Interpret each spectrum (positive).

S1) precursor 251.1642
[81.070: 10 = C6H9+; 93.070: 14 = C7H9+; 95.086: 9 = C7H11+; 97.065: 8 = C6H9O+; 105.070: 10 = C8H9+; 107.086: 16 = C8H11+; 109.065: 10 = C7H9O+; 109.101: 8 = C8H13+; 119.086: 10 = C9H11+; 121.101: 12; 131.086: 12 = C10H11+; 133.101: 9 = C10H13+; 135.080: 36 = C9H11O+; 145.101: 17 = C11H13+; 149.096: 14 = C10H13O+; 159.117: 11 = C12H15+; 163.112: 11 = C11H15O+; 167.070: 20 = C9H11O3+; 171.963: 100; 173.096: 10 = C12H13O+; 173.133: 9 = C13H17+; 177.091: 9 = C11H13O2+; 177.127: 9 = C12H17O+; 187.112: 12 = C13H15O+; 187.148: 8 = C14H19+; 191.107: 16 = C12H15O2+; 191.143: 23 = C13H19O+; 195.102: 19 = C11H15O3+; 205.122: 17 = C13H17O2+; 205.159: 10 = C14H21O+; 215.107: 7; 215.143: 8 = C15H19O+; 223.871: 8; 233.117: 18; 233.154: 25 = C15H21O2+; 251.164: 53 = C15H23O3+ precursor]
Assignment: C15H23O3+; most likely C15H22O3 as [M+H]+. No structure assigned. tR 6.2 min.

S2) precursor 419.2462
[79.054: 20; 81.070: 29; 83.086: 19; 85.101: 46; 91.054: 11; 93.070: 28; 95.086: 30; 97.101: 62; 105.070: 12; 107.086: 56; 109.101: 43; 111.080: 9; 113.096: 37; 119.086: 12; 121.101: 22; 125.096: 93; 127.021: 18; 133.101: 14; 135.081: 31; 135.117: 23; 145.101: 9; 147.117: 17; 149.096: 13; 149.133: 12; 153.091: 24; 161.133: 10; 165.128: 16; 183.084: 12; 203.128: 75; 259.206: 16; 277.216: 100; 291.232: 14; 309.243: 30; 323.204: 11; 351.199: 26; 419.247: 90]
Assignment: Low-mass fragments fit 165.128 C11H17O+, 161.133 C12H17+, 153.091 C9H13O2+, 149.133 C11H17+, 149.096 C10H13O+, 147.117 C11H15+, 145.101 C11H13+, 135.117 C10H15+, 135.081 C9H11O+, 133.101 C10H13+, 125.096 C8H13O+, 119.086 C9H11+, 113.096 C7H13O+, 111.080 C7H11O+, 109.101 C8H13+, 107.086 C8H11+, 105.070 C8H9+, 97.101 C7H13+, 95.086 C7H11+, 93.070 C7H9+, 91.054 C7H7+, 85.101 C6H13+, 83.086 C6H11+, 81.070 C6H9+, 79.054 C6H7+. Ranked ion formulas (unconfirmed): C21H39O6S+ (100% of fragment height). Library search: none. tR 6.8 min.

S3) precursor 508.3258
[80.055: 14; 81.070: 5 = C6H9+; 87.044: 21 = C4H7O2+; 89.060: 100; 95.086: 4 = C7H11+; 102.068: 15; 107.086: 5 = C8H11+; 109.065: 5 = C7H9O+; 117.055: 7 = C5H9O3+; 123.080: 4 = C8H11O+; 124.081: 10; 131.070: 5 = C6H11O3+; 133.086: 62; 135.080: 4 = C9H11O+; 137.060: 6 = C8H9O2+; 155.098: 6; 177.112: 23; 181.086: 4 = C10H13O3+; 199.126: 9; 221.137: 8; 283.175: 4 = C12H27O7+; 473.176: 4; 473.222: 4]
Assignment: Tentative composition C28H46NO7+. This scan alone may not settle the call. tR 6.3 min.

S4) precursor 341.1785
[81.070: 15 = C6H9+; 83.086: 22 = C6H11+; 93.010: 14; 93.070: 10 = C7H9+; 95.086: 13 = C7H11+; 97.101: 16 = C7H13+; 105.070: 11 = C8H9+; 107.049: 10 = C7H7O+; 107.086: 12 = C8H11+; 109.065: 10 = C7H9O+; 109.101: 16 = C8H13+; 116.062: 25 = C9H8+•; 119.086: 9 = C9H11+; 121.101: 10; 129.070: 11 = C10H9+; 130.078: 22 = C10H10+•; 131.086: 20 = C10H11+; 133.101: 9 = C10H13+; 143.086: 9 = C11H11+; 144.094: 13 = C11H12+•; 145.101: 13 = C11H13+; 149.024: 30 = C8H5O3+; 149.096: 12 = C10H13O+; 158.109: 10 = C12H14+•; 161.096: 9 = C11H13O+; 171.011: 73 = C7H7O3S+; 185.027: 47 = C8H9O3S+; 195.048: 12 = C10H11O2S+; 197.027: 100 = C9H9O3S+; 199.042: 29 = C9H11O3S+; 211.042: 40 = C10H11O3S+; 213.058: 29 = C10H13O3S+; 225.058: 10 = C11H13O3S+; 225.161: 10; 239.073: 18 = C12H15O3S+; 253.090: 15 = C13H17O3S+]
Assignment: Tentative composition C18H29O4S+. tR 6.6 min.

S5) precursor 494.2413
[81.070: 13 = C6H9+; 85.029: 100 = C4H5O2+; 89.060: 14 = C4H9O2+; 91.039: 67 = C3H7O3+; 93.070: 13 = C7H9+; 95.049: 14 = C6H7O+; 95.086: 15 = C7H11+; 97.028: 71 = C5H5O2+; 97.065: 15 = C6H9O+; 99.044: 22 = C5H7O2+; 105.070: 11 = C8H9+; 107.086: 18 = C8H11+; 109.065: 18 = C7H9O+; 109.101: 14 = C8H13+; 119.085: 16 = C9H11+; 121.065: 12 = C8H9O+; 121.101: 14; 123.081: 15 = C8H11O+; 127.039: 43 = C6H7O3+; 131.086: 11 = C10H11+; 133.101: 15 = C10H13+; 135.081: 13 = C9H11O+; 137.096: 11 = C9H13O+; 145.050: 49 = C6H9O4+; 145.102: 13 = C11H13+; 161.096: 11 = C11H13O+; 163.060: 16 = C6H11O5+; 163.076: 12 = C10H11O2+; 165.091: 13 = C10H13O2+; 173.096: 10 = C12H13O+; 239.164: 12 = C14H23O3+; 299.095: 11; 413.199: 16 = C21H33O6S+; 441.190: 16; 459.206: 20; 477.219: 11]
Assignment: C22H40NO9S+; most likely C22H36O9S as [M+NH4]+. No structure assigned. This scan alone may not settle the call. tR 6.7 min.

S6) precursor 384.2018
[99.080: 4 = C6H11O+; 115.075: 9 = C6H11O2+; 117.091: 100 = C6H13O2+; 175.133: 38 = C9H19O3+; 233.175: 11 = C12H25O4+; 251.185: 5; 367.269: 26]
Assignment: C19H30NO7+; most likely C19H26O7 as [M+NH4]+. No structure assigned. tR 6.4 min.

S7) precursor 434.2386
[81.070: 4 = C6H9+; 87.044: 5 = C4H7O2+; 89.060: 44 = C4H9O2+; 93.070: 5 = C7H9+; 95.085: 4 = C7H11+; 99.044: 8 = C5H7O2+; 101.023: 10 = C4H5O3+; 109.065: 6 = C7H9O+; 119.086: 5 = C9H11+; 123.044: 4 = C7H7O2+; 123.081: 5 = C8H11O+; 129.091: 26 = C7H13O2+; 132.066: 17; 133.086: 25 = C6H13O3+; 135.081: 14 = C9H11O+; 137.096: 5 = C9H13O+; 151.040: 4 = C8H7O3+; 151.097: 58 = C6H15O4+; 161.096: 5 = C11H13O+; 165.091: 8 = C10H13O2+; 167.107: 18 = C10H15O2+; 179.107: 15 = C11H15O2+; 205.122: 6 = C13H17O2+; 207.102: 32 = C12H15O3+; 209.081: 6 = C11H13O4+; 209.117: 12 = C12H17O3+; 221.117: 5 = C13H17O3+; 225.112: 95 = C12H17O4+; 237.111: 9 = C13H17O4+; 251.127: 8; 267.121: 5; 269.138: 6 = C14H21O5+; 293.139: 11; 295.154: 8; 311.149: 100; 417.207: 8]
Assignment: C20H36NO9+; most likely C20H32O9 as [M+NH4]+. No structure assigned. tR 6.5 min.

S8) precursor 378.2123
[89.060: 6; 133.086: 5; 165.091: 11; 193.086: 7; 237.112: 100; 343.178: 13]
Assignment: C17H32NO8+; most likely C17H28O8 as [M+NH4]+. No structure assigned. Some main peaks are unassigned, so the spectrum may be mixed. tR 6.3 min.

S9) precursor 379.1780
[79.054: 11 = C6H7+; 81.070: 20 = C6H9+; 93.070: 16 = C7H9+; 95.086: 21 = C7H11+; 97.065: 15 = C6H9O+; 101.060: 14 = C5H9O2+; 105.070: 15 = C8H9+; 107.086: 17 = C8H11+; 109.065: 14 = C7H9O+; 109.101: 23 = C8H13+; 119.086: 19 = C9H11+; 121.101: 15; 123.081: 15 = C8H11O+; 125.060: 14 = C7H9O2+; 129.055: 14 = C6H9O3+; 133.101: 17 = C10H13+; 135.080: 14 = C9H11O+; 145.101: 11 = C11H13+; 147.080: 14 = C10H11O+; 149.096: 11 = C10H13O+; 157.101: 11 = C12H13+; 159.117: 13 = C12H15+; 161.096: 13 = C11H13O+; 161.133: 16 = C12H17+; 163.148: 15 = C12H19+; 175.148: 11 = C13H19+; 181.159: 11 = C12H21O+; 185.132: 15 = C14H17+; 193.159: 23 = C13H21O+; 199.169: 11 = C12H23O2+; 203.143: 20 = C14H19O+; 221.154: 100 = C14H21O2+; 315.159: 12 = C19H23O4+; 343.154: 11 = C20H23O5+; 361.165: 25 = C20H25O6+; 379.175: 21 = C20H27O7+ precursor]
Assignment: Tentative composition C20H27O7+. tR 6.8 min.

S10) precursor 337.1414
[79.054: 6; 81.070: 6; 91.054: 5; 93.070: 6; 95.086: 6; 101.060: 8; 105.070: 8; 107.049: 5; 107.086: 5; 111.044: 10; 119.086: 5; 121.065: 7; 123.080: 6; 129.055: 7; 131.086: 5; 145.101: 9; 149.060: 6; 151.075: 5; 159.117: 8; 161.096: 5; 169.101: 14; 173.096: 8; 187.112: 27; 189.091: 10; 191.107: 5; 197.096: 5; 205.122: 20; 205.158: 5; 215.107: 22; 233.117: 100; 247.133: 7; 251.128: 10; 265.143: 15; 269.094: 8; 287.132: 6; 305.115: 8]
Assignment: Probably not a sample metabolite as such: calcium adduct ion, CaC12H27NO7+. tR 6.7 min.

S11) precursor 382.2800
[97.065: 24 = C6H9O+; 115.075: 100 = C6H11O2+; 117.091: 37 = C6H13O2+; 127.075: 14 = C7H11O2+; 131.070: 5 = C6H11O3+; 173.118: 6 = C9H17O3+; 175.133: 11 = C9H19O3+; 231.160: 7; 301.145: 7; 301.181: 5; 319.156: 8; 329.140: 10; 329.177: 7; 347.150: 15; 347.188: 10; 365.161: 13; 365.199: 6]
Assignment: C18H40NO7+; most likely C18H36O7 as [M+NH4]+. No structure assigned. tR 6.5 min.
Possible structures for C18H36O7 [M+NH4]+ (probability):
CC(O)COC(C)COC(C)COC(C)COC(C)COCC1CO1 (in silico) (0.07)
CC(O)COC(C)COCC(C)OCC(C)OCC1COC(C)(C)O1 (0.04)
CC(=O)COCC(C)OCC(C)OCC(C)OCC(C)OCC(C)O (in silico) (0.03)
something else (0.86)

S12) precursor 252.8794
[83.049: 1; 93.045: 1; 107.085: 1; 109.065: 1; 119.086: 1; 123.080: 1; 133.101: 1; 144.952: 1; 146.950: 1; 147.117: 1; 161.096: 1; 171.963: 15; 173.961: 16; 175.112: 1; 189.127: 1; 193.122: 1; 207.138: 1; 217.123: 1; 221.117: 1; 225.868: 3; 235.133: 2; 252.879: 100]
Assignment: Reads as inorganic or metal-containing ion. This scan alone may not settle the call. tR 6.3 min.

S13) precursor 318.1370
[81.070: 39 = C6H9+; 95.086: 29 = C7H11+; 97.065: 22 = C6H9O+; 107.086: 31 = C8H11+; 109.065: 43 = C7H9O+; 109.101: 25 = C8H13+; 119.086: 23 = C9H11+; 121.101: 24; 123.080: 25 = C8H11O+; 135.081: 23 = C9H11O+; 135.117: 24 = C10H15+; 145.101: 26 = C11H13+; 147.080: 41 = C10H11O+; 149.097: 23 = C10H13O+; 163.112: 34 = C11H15O+; 165.091: 35 = C10H13O2+; 184.125: 72; 187.112: 24 = C13H15O+; 191.107: 26 = C12H15O2+; 205.123: 35 = C13H17O2+; 219.138: 33 = C14H19O2+; 223.133: 25 = C13H19O3+; 227.128: 30 = C12H19O4+; 233.117: 50 = C14H17O3+; 237.149: 33 = C14H21O3+; 251.128: 70 = C14H19O4+; 251.164: 100; 265.089: 92 = C14H17O3S+; 265.143: 69; 269.138: 28 = C14H21O5+; 269.175: 24; 283.101: 46 = C14H19O4S+; 283.154: 89; 301.111: 55 = C14H21O5S+; 301.162: 24; 318.136: 28 = C14H24NO5S+ precursor]
Assignment: Tentative composition C14H24NO5S+. This scan alone may not settle the call. tR 6.1 min.

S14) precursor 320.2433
[79.054: 11 = C6H7+; 81.070: 18 = C6H9+; 93.070: 14 = C7H9+; 95.086: 20 = C7H11+; 97.065: 11 = C6H9O+; 105.070: 12 = C8H9+; 107.086: 16 = C8H11+; 109.065: 14 = C7H9O+; 109.101: 13 = C8H13+; 111.044: 15 = C6H7O2+; 113.096: 12 = C7H13O+; 119.086: 15 = C9H11+; 123.080: 13 = C8H11O+; 129.055: 16 = C6H9O3+; 133.101: 14 = C10H13+; 177.091: 14; 178.095: 20; 192.110: 13; 193.159: 29 = C13H21O+; 195.117: 15; 203.143: 12 = C14H19O+; 206.090: 15; 210.120: 12; 221.154: 100 = C14H21O2+; 223.112: 20; 234.121: 26; 235.133: 11; 238.115: 30; 239.164: 64 = C14H23O3+; 241.122: 43; 249.148: 21; 257.175: 32 = C14H25O4+; 267.160: 22; 285.174: 14; 302.145: 21; 302.178: 17]
Assignment: C16H34NO5+; most likely C16H30O5 as [M+NH4]+. No structure assigned. tR 6.7 min.

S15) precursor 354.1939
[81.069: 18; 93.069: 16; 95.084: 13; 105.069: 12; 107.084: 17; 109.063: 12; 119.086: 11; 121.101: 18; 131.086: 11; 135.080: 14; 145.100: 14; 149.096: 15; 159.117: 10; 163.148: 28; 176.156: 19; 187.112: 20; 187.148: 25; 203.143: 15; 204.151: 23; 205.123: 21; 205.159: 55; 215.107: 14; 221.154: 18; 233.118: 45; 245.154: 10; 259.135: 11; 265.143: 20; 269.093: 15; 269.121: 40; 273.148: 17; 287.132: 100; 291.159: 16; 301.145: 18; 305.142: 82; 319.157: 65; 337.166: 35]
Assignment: Mass differences fit H2O + NH3 to 319.157. Low-mass fragments fit 163.148 C12H19+, 159.117 C12H15+, 149.096 C10H13O+, 135.080 C9H11O+, 131.086 C10H11+, 119.086 C9H11+. Ranked ion formulas (unconfirmed): C18H29ClN3O2+ (74% of fragment height); C17H29N3O3P+ (79% of fragment height). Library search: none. tR 6.8 min.

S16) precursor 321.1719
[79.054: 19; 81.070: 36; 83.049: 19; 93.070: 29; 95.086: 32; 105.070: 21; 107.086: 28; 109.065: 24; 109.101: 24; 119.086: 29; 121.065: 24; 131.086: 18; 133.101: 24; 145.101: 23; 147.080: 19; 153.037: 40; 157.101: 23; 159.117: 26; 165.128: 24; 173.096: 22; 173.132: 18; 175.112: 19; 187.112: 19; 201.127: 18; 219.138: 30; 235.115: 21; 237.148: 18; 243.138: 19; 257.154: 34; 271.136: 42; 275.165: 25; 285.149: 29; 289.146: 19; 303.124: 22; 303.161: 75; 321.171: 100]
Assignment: Mass differences fit H2O to 303.161, CH4O to 289.146. Low-mass fragments fit 173.132 C13H17+, 165.128 C11H17O+, 159.117 C12H15+, 157.101 C12H13+, 145.101 C11H13+, 133.101 C10H13+, 131.086 C10H11+, 121.065 C8H9O+, 119.086 C9H11+, 109.101 C8H13+, 109.065 C7H9O+, 107.086 C8H11+, 105.070 C8H9+, 95.086 C7H11+, 93.070 C7H9+, 83.049 C5H7O+, 81.070 C6H9+, 79.054 C6H7+. No confident formula. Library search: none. tR 6.4 min.

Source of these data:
Source given for the study: environmental samples
Instrument: Q Exactive
Preparation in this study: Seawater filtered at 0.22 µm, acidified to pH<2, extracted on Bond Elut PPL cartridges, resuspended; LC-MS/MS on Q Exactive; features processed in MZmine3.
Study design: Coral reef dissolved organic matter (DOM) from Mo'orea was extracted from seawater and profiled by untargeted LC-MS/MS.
Method: Q Exactive LC-MS/MS, PPL extract
Setting: coral reef, Mo'orea
Material: seawater DOM (PPL extract)
Study: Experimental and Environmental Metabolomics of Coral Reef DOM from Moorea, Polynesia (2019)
